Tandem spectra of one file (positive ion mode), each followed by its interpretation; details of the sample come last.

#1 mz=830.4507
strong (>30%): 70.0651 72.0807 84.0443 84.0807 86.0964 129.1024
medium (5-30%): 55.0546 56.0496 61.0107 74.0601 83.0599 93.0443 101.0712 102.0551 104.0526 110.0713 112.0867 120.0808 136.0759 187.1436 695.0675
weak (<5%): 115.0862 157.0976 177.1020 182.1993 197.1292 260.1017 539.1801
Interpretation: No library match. Formula: undetermined. By mass alone: 136.0759 C8H10NO+, 129.1024 C6H13N2O+, 120.0808 C8H10N+, 112.0867 C5H10N3+, 110.0713 C5H8N3+, 102.0551 C4H8NO2+, 101.0712 C4H9N2O+, 93.0443 C5H5N2+, 86.0964 C5H12N+, 84.0807 C5H10N+, 84.0443 C4H6NO+, 83.0599 C4H7N2+, 74.0601 C3H8NO+, 72.0807 C4H10N+, 70.0651 C4H8N+, 56.0496 C3H6N+, 55.0546 C4H7+. RT = 4.5 min

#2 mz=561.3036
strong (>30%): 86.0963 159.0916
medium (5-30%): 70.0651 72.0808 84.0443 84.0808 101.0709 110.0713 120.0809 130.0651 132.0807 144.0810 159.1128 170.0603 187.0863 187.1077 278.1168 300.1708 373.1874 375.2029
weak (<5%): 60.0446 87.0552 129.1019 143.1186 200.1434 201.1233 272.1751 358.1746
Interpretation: Ion C27H41N6O7+, likely [M+H]+ of C27H40N6O7; structure open. Confidence 0.79. RT = 4.2 min.
Peak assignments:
  375.2029 C19H27N4O4+
  373.1874 C19H25N4O4+
  300.1708 C17H22N3O2+
  278.1168 C18H16NO2+
  272.1751 C16H22N3O+
  187.1077 C8H15N2O3+
  187.0863 C11H11N2O+
  170.0603 C11H8NO+
  159.1128 C7H15N2O2+
  159.0916 C10H11N2+
  144.0810 C10H10N+
  132.0807 C9H10N+
  130.0651 C9H8N+
  129.1019 C6H13N2O+
  120.0809 C8H10N+
  110.0713 C5H8N3+
  101.0709 C4H9N2O+
  87.0552 C3H7N2O+
  86.0963 C5H12N+
  84.0808 C5H10N+
  84.0443 C4H6NO+
  72.0808 C4H10N+
  70.0651 C4H8N+
  60.0446 C2H6NO+

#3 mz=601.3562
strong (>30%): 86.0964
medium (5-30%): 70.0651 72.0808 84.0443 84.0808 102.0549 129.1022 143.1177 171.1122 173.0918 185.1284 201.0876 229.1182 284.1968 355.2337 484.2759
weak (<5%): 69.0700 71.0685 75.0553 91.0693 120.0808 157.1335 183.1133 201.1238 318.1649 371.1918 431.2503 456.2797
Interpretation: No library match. Tentative formulas, best first: C27H49N6O9+ (score 0.34, explains 100%). By mass alone: 173.0918 C7H13N2O3+, 143.1177 C7H15N2O+, 129.1022 C6H13N2O+, 102.0549 C4H8NO2+, 86.0964 C5H12N+, 84.0808 C5H10N+, 84.0443 C4H6NO+, 72.0808 C4H10N+, 70.0651 C4H8N+. RT = 4.3 min

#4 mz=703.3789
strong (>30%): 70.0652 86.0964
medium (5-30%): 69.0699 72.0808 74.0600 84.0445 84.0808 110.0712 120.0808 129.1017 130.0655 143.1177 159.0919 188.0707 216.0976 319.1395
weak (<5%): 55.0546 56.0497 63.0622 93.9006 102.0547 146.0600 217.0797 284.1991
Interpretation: Ion formula probably C33H51N8O9+. This scan alone may not settle the call. Confidence 0.67. RT = 4.4 min.
Peak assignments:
  216.0976 C8H14N3O4+
  188.0707 C11H10NO2+
  159.0919 C10H11N2+
  146.0600 C9H8NO+
  143.1177 C7H15N2O+
  130.0655 C9H8N+
  129.1017 C6H13N2O+
  120.0808 C8H10N+
  110.0712 C5H8N3+
  102.0547 C4H8NO2+
  86.0964 C5H12N+
  84.0808 C5H10N+
  84.0445 C4H6NO+
  74.0600 C3H8NO+
  72.0808 C4H10N+
  70.0652 C4H8N+
  69.0699 C5H9+
  56.0497 C3H6N+

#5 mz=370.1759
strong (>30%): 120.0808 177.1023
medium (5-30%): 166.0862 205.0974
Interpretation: [M+H]+ of C20H23N3O4; probably Phe-Gly-Phe, NC(Cc1ccccc1)C(=O)NCC(=O)NC(Cc1ccccc1)C(=O)O or a near isomer. Confidence 0.77. RT = 4.3 min.
Chance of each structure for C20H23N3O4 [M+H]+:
  Phe-Gly-Phe, NC(Cc1ccccc1)C(=O)NCC(=O)NC(Cc1ccccc1)C(=O)O (0.77)
  not listed (0.23)
Peak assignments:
  205.0974 C11H13N2O2+
  177.1023 C10H13N2O+
  166.0862 C9H12NO2+
  120.0808 C8H10N+

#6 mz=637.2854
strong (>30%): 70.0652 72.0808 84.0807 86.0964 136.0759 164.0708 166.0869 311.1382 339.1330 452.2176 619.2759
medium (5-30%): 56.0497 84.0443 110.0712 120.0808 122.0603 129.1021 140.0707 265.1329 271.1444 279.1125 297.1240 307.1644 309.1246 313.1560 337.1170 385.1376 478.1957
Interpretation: Ion C33H41N4O9+, likely [M+H]+ of C33H40N4O9; structure open. Confidence 0.90. RT = 4.3 min.
Peak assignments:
  619.2759 C33H39N4O8+
  478.1957 C26H28N3O6+
  452.2176 C25H30N3O5+
  339.1330 C19H19N2O4+
  337.1170 C19H17N2O4+
  311.1382 C18H19N2O3+
  307.1644 C16H23N2O4+
  297.1240 C17H17N2O3+
  279.1125 C17H15N2O2+
  271.1444 C16H19N2O2+
  265.1329 C17H17N2O+
  166.0869 C9H12NO2+
  164.0708 C9H10NO2+
  140.0707 C7H10NO2+
  136.0759 C8H10NO+
  129.1021 C6H13N2O+
  122.0603 C7H8NO+
  120.0808 C8H10N+
  110.0712 C5H8N3+
  86.0964 C5H12N+
  84.0807 C5H10N+
  84.0443 C4H6NO+
  72.0808 C4H10N+
  70.0652 C4H8N+
  56.0497 C3H6N+

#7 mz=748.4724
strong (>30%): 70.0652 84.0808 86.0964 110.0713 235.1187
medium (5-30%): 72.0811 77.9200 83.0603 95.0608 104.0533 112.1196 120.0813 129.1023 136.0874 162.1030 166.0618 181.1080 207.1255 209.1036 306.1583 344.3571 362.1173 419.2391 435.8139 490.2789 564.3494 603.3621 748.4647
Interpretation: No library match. Formula: undetermined. By mass alone: 129.1023 C6H13N2O+, 120.0813 C8H10N+, 110.0713 C5H8N3+, 95.0608 C5H7N2+, 86.0964 C5H12N+, 84.0808 C5H10N+, 83.0603 C4H7N2+, 72.0811 C4H10N+, 70.0652 C4H8N+. RT = 4.5 min

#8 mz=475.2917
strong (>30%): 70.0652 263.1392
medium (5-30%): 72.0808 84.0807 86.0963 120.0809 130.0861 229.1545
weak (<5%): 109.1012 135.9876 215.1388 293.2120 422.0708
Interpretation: Ion C25H39N4O5+, likely [M+H]+ of C25H38N4O5; structure open. This scan alone may not settle the call. Confidence 0.92. RT = 4.4 min.
Chance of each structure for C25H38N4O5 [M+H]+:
  CCC(C)C(N)C(=O)NC(Cc1ccccc1)C(=O)N1CCCC1C(=O)NC(C(=O)O)C(C)C (in silico) (0.12)
  CCC(C)C(NC(=O)C(N)Cc1ccccc1)C(=O)N1CCCC1C(=O)NC(C(=O)O)C(C)C (in silico) (0.04)
  not listed (0.84)
Peak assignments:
  263.1392 C14H19N2O3+
  229.1545 C11H21N2O3+
  130.0861 C6H12NO2+
  120.0809 C8H10N+
  86.0963 C5H12N+
  84.0807 C5H10N+
  72.0808 C4H10N+
  70.0652 C4H8N+

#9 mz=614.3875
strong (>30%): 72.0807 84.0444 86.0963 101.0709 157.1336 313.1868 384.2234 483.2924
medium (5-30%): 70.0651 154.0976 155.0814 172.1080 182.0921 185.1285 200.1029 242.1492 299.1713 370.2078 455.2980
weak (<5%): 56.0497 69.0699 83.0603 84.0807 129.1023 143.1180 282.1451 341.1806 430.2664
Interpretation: Tentatively CCC(C)C(NC(=O)C(NC(=O)C(C)NC(=O)C(C)N)C(C)C)C(=O)NC(CCC(N)=O)C(=O)NC(CC(C)C)C(=O)O or a related isomer (C28H51N7O8, [M+H]+). Confidence 0.52. RT = 4.3 min.
Peak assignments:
  483.2924 C22H39N6O6+
  455.2980 C21H39N6O5+
  430.2664 C19H36N5O6+
  384.2234 C17H30N5O5+
  370.2078 C16H28N5O5+
  299.1713 C13H23N4O4+
  242.1492 C11H20N3O3+
  200.1029 C8H14N3O3+
  185.1285 C9H17N2O2+
  182.0921 C8H12N3O2+
  172.1080 C7H14N3O2+
  157.1336 C8H17N2O+
  155.0814 C7H11N2O2+
  154.0976 C7H12N3O+
  143.1180 C7H15N2O+
  129.1023 C6H13N2O+
  101.0709 C4H9N2O+
  86.0963 C5H12N+
  84.0444 C4H6NO+
  83.0603 C4H7N2+
  72.0807 C4H10N+
  70.0651 C4H8N+
  69.0699 C5H9+
  56.0497 C3H6N+

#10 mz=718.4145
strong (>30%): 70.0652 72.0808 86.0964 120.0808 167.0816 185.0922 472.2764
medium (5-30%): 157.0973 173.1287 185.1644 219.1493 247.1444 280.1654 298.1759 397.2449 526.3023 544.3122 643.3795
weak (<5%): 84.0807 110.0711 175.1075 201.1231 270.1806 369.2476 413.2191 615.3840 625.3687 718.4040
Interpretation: Ion C35H56N7O9+, likely [M+H]+ of C35H55N7O9; structure open. Confidence 0.73. RT = 4.5 min.
Peak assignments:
  643.3795 C33H51N6O7+
  544.3122 C28H42N5O6+
  472.2764 C21H38N5O7+
  397.2449 C19H33N4O5+
  369.2476 C17H37O8+
  298.1759 C14H24N3O4+
  280.1654 C14H22N3O3+
  247.1444 C14H19N2O2+
  219.1493 C13H19N2O+
  185.1644 C10H21N2O+
  185.0922 C8H13N2O3+
  173.1287 C8H17N2O2+
  167.0816 C8H11N2O2+
  157.0973 C7H13N2O2+
  120.0808 C8H10N+
  86.0964 C5H12N+
  72.0808 C4H10N+
  70.0652 C4H8N+

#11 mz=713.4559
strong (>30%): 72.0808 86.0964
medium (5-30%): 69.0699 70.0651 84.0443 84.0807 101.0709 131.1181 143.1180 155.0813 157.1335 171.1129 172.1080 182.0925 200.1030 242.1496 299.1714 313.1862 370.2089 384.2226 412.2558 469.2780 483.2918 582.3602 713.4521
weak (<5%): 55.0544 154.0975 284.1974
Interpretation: Ion formula probably C33H61N8O9+. Confidence 0.53. RT = 4.5 min.
Peak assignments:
  713.4521 C33H61N8O9+ (precursor)
  582.3602 C27H48N7O7+
  483.2918 C22H39N6O6+
  412.2558 C19H34N5O5+
  370.2089 C16H28N5O5+
  299.1714 C13H23N4O4+
  284.1974 C14H26N3O3+
  242.1496 C11H20N3O3+
  200.1030 C8H14N3O3+
  182.0925 C8H12N3O2+
  172.1080 C7H14N3O2+
  171.1129 C8H15N2O2+
  157.1335 C8H17N2O+
  155.0813 C7H11N2O2+
  154.0975 C7H12N3O+
  143.1180 C7H15N2O+
  131.1181 C6H15N2O+
  101.0709 C4H9N2O+
  86.0964 C5H12N+
  84.0807 C5H10N+
  84.0443 C4H6NO+
  72.0808 C4H10N+
  70.0651 C4H8N+
  69.0699 C5H9+
  55.0544 C4H7+

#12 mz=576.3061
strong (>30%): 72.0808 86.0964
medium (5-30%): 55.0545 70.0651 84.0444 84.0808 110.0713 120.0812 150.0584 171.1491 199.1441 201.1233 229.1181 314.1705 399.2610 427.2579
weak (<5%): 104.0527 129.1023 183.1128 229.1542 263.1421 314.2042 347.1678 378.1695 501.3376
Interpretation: Ion C25H46N5O8S+, likely [M+H]+ of C25H45N5O8S; structure open. Confidence 0.78. RT = 4.3 min.
Peak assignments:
  427.2579 C17H39N4O6S+
  399.2610 C19H35N4O5+
  314.1705 C14H24N3O5+
  229.1181 C10H17N2O4+
  201.1233 C9H17N2O3+
  199.1441 C10H19N2O2+
  171.1491 C9H19N2O+
  150.0584 C5H12NO2S+
  129.1023 C6H13N2O+
  120.0812 C8H10N+
  110.0713 C5H8N3+
  86.0964 C5H12N+
  84.0808 C5H10N+
  84.0444 C4H6NO+
  72.0808 C4H10N+
  70.0651 C4H8N+
  55.0545 C4H7+

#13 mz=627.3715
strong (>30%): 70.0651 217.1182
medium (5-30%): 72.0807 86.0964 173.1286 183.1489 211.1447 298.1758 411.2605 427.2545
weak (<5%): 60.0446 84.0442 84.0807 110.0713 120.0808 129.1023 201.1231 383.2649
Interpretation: Tentatively CCC(C)C(NC(=O)C1CCCN1C(=O)C(NC(=O)C1CCCN1C(=O)C(NC(=O)C(N)CO)C(C)CC)C(C)O)C(=O)O or a related isomer (C29H50N6O9, [M+H]+). Confidence 0.52. RT = 4.3 min.
Peak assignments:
  427.2545 C20H35N4O6+
  411.2605 C20H35N4O5+
  298.1758 C14H24N3O4+
  217.1182 C9H17N2O4+
  211.1447 C11H19N2O2+
  183.1489 C10H19N2O+
  173.1286 C8H17N2O2+
  86.0964 C5H12N+
  84.0807 C5H10N+
  72.0807 C4H10N+
  70.0651 C4H8N+

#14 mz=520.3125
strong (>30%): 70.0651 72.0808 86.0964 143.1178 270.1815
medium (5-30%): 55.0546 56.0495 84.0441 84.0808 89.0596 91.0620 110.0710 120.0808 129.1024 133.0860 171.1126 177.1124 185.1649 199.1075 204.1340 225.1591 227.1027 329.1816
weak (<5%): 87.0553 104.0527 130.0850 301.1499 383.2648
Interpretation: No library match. Tentative formulas, best first: C26H42N5O6+ (score 0.27, explains 100%). By mass alone: 171.1126 C8H15N2O2+, 143.1178 C7H15N2O+, 133.0860 C6H13O3+, 129.1024 C6H13N2O+, 120.0808 C8H10N+, 110.0710 C5H8N3+, 89.0596 C4H9O2+, 86.0964 C5H12N+, 84.0808 C5H10N+, 84.0441 C4H6NO+, 72.0808 C4H10N+, 70.0651 C4H8N+, 56.0495 C3H6N+, 55.0546 C4H7+. RT = 4.3 min

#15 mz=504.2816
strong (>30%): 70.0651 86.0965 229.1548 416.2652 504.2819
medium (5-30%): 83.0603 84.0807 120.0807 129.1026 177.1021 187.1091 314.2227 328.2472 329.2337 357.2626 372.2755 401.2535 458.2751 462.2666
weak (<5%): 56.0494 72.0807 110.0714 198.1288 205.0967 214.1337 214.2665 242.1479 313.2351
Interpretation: Ion formula probably C25H38N5O6+. Confidence 0.65. RT = 4.4 min.
Peak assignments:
  504.2819 C25H38N5O6+ (precursor)
  458.2751 C24H36N5O4+
  416.2652 C22H34N5O3+
  401.2535 C22H33N4O3+
  329.2337 C19H29N4O+
  314.2227 C19H28N3O+
  229.1548 C11H21N2O3+
  214.1337 C13H16N3+
  205.0967 C11H13N2O2+
  177.1021 C10H13N2O+
  129.1026 C6H13N2O+
  120.0807 C8H10N+
  110.0714 C5H8N3+
  86.0965 C5H12N+
  84.0807 C5H10N+
  83.0603 C4H7N2+
  72.0807 C4H10N+
  70.0651 C4H8N+
  56.0494 C3H6N+

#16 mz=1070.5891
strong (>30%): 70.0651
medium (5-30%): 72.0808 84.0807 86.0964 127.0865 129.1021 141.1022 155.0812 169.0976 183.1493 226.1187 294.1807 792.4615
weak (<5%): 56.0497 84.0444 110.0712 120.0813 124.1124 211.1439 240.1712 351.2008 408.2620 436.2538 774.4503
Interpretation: Ion C54H88NO20+, likely [2M+NH4]+ of C27H42O10; structure open. Another ion of the same compound would help confirm this. Confidence 0.87. RT = 4.5 min.
Peak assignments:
  792.4615 C35H70NO18+
  86.0964 C5H12N+
  84.0807 C5H10N+
  72.0808 C4H10N+
  70.0651 C4H8N+

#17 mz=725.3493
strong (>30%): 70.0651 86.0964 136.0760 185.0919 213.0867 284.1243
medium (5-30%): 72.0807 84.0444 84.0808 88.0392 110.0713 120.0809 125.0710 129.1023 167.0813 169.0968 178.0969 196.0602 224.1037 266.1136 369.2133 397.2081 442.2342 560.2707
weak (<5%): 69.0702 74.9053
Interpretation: Ion C36H49N6O10+, likely [M+H]+ of C36H48N6O10; structure open. Confidence 0.87. RT = 4.6 min.
Chance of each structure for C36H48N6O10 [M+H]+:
  CCC(C)C(NC(=O)C(C)NC(=O)C1CCCN1C(=O)C(N)CC(=O)O)C(=O)NC(Cc1ccc(O)cc1)C(=O)NC(Cc1ccccc1)C(=O)O (in silico) (0.13)
  not listed (0.87)
Peak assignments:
  560.2707 C27H38N5O8+
  442.2342 C24H32N3O5+
  284.1243 C12H18N3O5+
  266.1136 C12H16N3O4+
  224.1037 C10H14N3O3+
  213.0867 C9H13N2O4+
  196.0602 C9H10NO4+
  185.0919 C8H13N2O3+
  178.0969 C9H12N3O+
  169.0968 C8H13N2O2+
  167.0813 C8H11N2O2+
  136.0760 C8H10NO+
  129.1023 C6H13N2O+
  125.0710 C6H9N2O+
  120.0809 C8H10N+
  110.0713 C5H8N3+
  88.0392 C3H6NO2+
  86.0964 C5H12N+
  84.0808 C5H10N+
  84.0444 C4H6NO+
  72.0807 C4H10N+
  70.0651 C4H8N+
  69.0702 C5H9+

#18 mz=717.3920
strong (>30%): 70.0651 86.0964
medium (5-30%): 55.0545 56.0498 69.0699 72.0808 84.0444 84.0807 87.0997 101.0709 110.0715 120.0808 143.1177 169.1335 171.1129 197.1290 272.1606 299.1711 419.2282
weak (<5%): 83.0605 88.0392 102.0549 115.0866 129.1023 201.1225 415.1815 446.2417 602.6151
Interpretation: Ion C34H53N8O9+, likely [M+H]+ of C34H52N8O9; structure open. Confidence 0.71. RT = 4.5 min.
Peak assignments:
  415.1815 C17H27N4O8+
  272.1606 C12H22N3O4+
  197.1290 C10H17N2O2+
  171.1129 C8H15N2O2+
  169.1335 C9H17N2O+
  143.1177 C7H15N2O+
  129.1023 C6H13N2O+
  120.0808 C8H10N+
  110.0715 C5H8N3+
  102.0549 C4H8NO2+
  101.0709 C4H9N2O+
  86.0964 C5H12N+
  84.0807 C5H10N+
  84.0444 C4H6NO+
  72.0808 C4H10N+
  70.0651 C4H8N+
  69.0699 C5H9+
  56.0498 C3H6N+
  55.0545 C4H7+

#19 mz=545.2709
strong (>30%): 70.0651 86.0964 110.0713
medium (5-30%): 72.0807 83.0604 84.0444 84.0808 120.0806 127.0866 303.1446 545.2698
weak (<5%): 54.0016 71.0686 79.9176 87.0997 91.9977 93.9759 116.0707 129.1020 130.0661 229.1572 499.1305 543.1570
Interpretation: Ion C26H37N6O7+, likely [M+H]+ of C26H36N6O7; structure open. Confidence 0.83. RT = 4.3 min.
Peak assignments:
  545.2698 C26H37N6O7+ (precursor)
  129.1020 C6H13N2O+
  127.0866 C6H11N2O+
  120.0806 C8H10N+
  110.0713 C5H8N3+
  86.0964 C5H12N+
  84.0808 C5H10N+
  84.0444 C4H6NO+
  83.0604 C4H7N2+
  72.0807 C4H10N+
  70.0651 C4H8N+

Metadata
Organism: Mus musculus
Acquired on: Q Exactive
Study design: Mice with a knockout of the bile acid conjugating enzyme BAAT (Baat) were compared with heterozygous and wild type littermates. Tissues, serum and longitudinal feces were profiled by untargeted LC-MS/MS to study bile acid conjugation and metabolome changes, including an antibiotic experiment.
Sample: material: cecum; extract: 70% methanol
Study: BAAT knockout mouse metabolome
Tags: Mouse, bile acid, BAAT
